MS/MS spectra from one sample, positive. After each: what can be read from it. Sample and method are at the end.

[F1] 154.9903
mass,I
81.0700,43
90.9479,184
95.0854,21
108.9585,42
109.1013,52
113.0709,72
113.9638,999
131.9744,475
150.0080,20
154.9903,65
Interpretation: Likely inorganic or metal-containing ion. Elutes at 5.2 min.

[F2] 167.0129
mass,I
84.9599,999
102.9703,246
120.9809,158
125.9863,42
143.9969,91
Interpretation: Likely inorganic or metal-containing ion. Elutes at 5.3 min.

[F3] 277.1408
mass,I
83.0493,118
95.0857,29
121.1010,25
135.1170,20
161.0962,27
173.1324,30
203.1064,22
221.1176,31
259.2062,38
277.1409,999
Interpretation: Ion C14H22NaO4+, likely [M+Na]+ of C14H22O4; structure open. This scan alone may not settle the call. Elutes at 5.2 min.
Assigned peaks: 277.1409: C14H22NaO4+ precursor; 221.1176: C13H17O3+ (CH5NaO lost); 203.1064: C13H15O2+ (CH7NaO2 lost); 173.1324: C13H17+; 161.0962: C11H13O+; 135.1170: C10H15+; 121.1010: C9H13+; 95.0857: C7H11+; 83.0493: C5H7O+

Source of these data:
Organism or sample type: Homo sapiens
MS platform: Q Exactive
Preparation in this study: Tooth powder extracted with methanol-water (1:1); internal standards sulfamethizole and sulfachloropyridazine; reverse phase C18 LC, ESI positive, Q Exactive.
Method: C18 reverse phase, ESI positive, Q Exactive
Material: tooth powder
Extract: methanol-water (1:1)
Clinical group: no disease reported
Dataset: phase2 1000 teeth
Repository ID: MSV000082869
